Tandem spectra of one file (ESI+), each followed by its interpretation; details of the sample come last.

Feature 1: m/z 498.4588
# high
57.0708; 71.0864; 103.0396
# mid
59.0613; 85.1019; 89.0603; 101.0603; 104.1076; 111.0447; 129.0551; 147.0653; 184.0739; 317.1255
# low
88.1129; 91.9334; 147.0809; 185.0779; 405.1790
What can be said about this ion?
Best ion formula, uncertain: C31H61O4+. What was isolated is the M+1 isotope of that ion. RT = 282 s

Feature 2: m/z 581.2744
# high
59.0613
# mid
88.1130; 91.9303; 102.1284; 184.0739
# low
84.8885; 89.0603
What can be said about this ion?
Low-mass fragments fit 102.1284 C6H16N+, 88.1130 C5H14N+, 59.0613 C2H7N2+. Formula: undetermined. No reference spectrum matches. RT = 282 s

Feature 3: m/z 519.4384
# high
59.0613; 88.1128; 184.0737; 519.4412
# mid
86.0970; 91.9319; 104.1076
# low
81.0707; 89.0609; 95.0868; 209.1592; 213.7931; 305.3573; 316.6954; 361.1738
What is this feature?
Low-mass fragments fit 104.1076 C5H14NO+, 95.0868 C7H11+, 89.0609 C4H9O2+, 88.1128 C5H14N+, 86.0970 C5H12N+, 81.0707 C6H9+, 59.0613 C2H7N2+. Formula: undetermined. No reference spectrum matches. RT = 283 s

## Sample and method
Source: Homo sapiens
MS platform: Q-Exactive
Preparation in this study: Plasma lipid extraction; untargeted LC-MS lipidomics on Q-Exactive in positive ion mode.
Material: plasma
Method: positive mode LC-MS, Q-Exactive
Clinical group: early-stage lung cancer
Study: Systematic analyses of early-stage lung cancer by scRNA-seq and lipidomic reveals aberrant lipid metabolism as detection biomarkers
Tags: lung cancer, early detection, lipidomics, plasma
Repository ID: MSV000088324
